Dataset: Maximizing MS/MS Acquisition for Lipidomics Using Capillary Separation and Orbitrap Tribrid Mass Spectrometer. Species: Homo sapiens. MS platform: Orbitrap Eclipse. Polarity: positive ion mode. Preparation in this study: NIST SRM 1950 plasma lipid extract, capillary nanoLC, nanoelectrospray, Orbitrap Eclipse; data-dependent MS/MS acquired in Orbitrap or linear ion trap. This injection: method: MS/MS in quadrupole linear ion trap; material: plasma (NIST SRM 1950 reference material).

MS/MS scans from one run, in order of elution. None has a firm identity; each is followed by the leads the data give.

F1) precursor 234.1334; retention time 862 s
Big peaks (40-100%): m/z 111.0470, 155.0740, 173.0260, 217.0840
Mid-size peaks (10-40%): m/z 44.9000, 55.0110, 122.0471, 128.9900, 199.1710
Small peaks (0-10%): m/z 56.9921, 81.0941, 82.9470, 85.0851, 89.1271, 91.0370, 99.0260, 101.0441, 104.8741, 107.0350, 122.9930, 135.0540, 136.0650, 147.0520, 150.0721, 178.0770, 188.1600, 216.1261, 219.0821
Tentative composition C10H20NO5+. This scan alone may not settle the call. Much of the strong signal is not assigned to this ion.

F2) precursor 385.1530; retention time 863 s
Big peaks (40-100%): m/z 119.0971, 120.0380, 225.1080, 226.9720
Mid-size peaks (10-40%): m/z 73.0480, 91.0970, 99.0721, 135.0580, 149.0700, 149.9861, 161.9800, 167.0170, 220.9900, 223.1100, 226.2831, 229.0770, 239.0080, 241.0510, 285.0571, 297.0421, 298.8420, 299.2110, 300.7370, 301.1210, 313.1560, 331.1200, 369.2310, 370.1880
Neutral losses: 3 H2O to 331.1200.

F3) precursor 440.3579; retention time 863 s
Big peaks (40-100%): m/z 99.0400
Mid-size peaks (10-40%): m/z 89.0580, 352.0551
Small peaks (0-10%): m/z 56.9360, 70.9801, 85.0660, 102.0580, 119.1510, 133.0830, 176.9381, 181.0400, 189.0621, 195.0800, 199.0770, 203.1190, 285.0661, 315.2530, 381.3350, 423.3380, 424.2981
Ion formula C22H50NO7+; adduct and structure open. This scan alone may not settle the call. Much of the strong signal is not assigned to this ion.

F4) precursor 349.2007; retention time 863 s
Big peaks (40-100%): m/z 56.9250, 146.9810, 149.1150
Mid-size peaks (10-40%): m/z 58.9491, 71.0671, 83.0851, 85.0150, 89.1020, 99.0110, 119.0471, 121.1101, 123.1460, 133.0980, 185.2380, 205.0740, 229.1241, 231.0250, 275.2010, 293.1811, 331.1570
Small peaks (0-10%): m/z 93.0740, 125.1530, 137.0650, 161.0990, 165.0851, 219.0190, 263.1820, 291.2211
Tentative composition C20H29O5+.

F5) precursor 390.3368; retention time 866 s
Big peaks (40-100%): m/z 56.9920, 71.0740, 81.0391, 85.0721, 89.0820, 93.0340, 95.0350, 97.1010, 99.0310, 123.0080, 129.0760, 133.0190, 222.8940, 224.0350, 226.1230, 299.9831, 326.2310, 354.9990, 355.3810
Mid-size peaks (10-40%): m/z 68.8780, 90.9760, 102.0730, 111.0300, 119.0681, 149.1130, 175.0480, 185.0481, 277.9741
Unknown.

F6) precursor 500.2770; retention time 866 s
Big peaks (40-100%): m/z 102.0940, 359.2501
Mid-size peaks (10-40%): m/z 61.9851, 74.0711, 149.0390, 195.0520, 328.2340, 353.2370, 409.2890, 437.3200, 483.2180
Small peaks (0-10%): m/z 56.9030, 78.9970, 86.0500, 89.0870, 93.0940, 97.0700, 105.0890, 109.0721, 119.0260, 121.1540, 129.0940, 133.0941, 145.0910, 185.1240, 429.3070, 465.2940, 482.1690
Tentative composition C25H43NO7P+.

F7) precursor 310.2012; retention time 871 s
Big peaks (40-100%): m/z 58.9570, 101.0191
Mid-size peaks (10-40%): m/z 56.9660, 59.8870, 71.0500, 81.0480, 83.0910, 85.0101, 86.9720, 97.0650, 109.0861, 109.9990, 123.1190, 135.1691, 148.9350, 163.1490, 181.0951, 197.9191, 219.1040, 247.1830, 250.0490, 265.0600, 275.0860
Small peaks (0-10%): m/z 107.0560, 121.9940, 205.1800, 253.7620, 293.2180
Tentative composition C17H28NO4+. Much of the strong signal is not assigned to this ion.

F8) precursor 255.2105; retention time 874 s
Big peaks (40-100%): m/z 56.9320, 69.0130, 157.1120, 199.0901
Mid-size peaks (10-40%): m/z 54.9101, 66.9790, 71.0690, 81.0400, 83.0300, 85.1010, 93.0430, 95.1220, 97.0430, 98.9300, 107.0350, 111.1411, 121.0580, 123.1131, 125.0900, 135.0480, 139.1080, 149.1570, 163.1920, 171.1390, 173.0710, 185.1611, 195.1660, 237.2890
No annotation.

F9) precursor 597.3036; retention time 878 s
Big peaks (40-100%): m/z 337.2141
Mid-size peaks (10-40%): m/z 154.9610, 263.1970 [C15H28NaO2+]
Small peaks (0-10%): m/z 66.9730, 68.9630, 81.1000, 95.1070, 98.9160, 109.1240, 123.0460, 137.0621, 163.0440, 317.1520, 335.2410, 336.8241, 337.7851, 409.9671, 489.8340, 523.1450, 541.2310, 561.4750, 579.2441
Tentative composition C32H46NaO9+.

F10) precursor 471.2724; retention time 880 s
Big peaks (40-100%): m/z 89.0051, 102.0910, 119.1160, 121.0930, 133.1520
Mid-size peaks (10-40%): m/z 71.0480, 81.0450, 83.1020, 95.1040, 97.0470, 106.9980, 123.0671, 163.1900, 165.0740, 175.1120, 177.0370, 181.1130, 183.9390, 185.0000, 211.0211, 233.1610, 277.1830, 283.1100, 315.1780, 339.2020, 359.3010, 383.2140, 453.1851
Not annotated.

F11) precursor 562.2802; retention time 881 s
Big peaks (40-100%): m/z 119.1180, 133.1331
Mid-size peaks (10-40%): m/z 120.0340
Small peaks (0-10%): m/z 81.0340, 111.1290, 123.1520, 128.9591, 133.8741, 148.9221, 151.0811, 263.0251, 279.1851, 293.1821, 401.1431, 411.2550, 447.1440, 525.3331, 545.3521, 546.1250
Unassigned.

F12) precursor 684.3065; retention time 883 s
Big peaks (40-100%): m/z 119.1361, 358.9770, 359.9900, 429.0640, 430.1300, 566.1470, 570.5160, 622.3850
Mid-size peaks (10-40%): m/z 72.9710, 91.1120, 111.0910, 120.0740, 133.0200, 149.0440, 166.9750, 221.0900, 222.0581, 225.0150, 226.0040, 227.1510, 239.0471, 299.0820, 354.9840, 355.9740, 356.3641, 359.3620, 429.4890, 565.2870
No confident match or formula.

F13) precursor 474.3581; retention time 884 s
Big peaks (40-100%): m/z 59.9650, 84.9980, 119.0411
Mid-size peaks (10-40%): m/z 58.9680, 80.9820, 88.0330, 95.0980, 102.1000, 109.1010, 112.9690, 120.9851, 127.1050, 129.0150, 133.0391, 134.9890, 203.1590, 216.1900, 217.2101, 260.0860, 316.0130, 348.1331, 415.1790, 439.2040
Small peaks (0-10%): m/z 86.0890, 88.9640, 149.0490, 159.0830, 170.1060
Tentative composition C29H48NO4+.

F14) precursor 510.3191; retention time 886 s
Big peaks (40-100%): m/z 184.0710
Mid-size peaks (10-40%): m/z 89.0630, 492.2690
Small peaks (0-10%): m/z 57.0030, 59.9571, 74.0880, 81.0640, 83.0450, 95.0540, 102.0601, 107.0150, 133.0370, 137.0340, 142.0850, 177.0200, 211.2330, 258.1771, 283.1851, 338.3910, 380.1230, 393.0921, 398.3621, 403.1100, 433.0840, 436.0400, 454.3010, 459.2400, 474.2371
Tentative composition C24H49NO8P+.

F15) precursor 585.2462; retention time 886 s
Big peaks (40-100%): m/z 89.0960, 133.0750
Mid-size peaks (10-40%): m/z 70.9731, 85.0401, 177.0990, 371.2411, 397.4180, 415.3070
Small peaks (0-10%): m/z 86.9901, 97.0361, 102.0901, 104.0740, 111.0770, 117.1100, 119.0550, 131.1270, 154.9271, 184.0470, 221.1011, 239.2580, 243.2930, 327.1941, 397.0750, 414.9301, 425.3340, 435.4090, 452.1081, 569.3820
No confident match or formula.

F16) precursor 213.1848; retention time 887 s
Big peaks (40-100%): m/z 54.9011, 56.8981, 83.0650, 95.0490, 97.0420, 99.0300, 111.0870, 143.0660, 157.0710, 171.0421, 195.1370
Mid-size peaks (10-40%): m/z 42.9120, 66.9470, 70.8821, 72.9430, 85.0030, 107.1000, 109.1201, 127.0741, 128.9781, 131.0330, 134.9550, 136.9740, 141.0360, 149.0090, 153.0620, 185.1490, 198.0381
Tentative composition C13H25O2+.

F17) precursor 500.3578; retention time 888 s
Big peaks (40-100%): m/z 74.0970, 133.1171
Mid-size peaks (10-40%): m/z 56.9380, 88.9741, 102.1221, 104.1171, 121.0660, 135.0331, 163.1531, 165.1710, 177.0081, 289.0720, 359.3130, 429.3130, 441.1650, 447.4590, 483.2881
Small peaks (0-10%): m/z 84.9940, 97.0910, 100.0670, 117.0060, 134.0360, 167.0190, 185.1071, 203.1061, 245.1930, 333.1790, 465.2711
Tentative composition C27H50NO7+. Much of the strong signal is not assigned to this ion.

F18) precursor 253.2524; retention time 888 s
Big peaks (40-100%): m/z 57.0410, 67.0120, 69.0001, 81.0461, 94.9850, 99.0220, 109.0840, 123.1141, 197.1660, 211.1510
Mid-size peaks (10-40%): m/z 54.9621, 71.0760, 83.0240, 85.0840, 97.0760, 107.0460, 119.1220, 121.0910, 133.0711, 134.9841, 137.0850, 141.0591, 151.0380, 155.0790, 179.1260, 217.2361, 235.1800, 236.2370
Not annotated.

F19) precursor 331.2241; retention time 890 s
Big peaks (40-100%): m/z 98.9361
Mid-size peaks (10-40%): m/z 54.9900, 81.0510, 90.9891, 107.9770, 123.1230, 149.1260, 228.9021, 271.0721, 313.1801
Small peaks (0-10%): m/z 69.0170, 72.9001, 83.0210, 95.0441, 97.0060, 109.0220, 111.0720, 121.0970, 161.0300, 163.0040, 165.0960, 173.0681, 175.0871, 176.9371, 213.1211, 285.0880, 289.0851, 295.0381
Unknown.
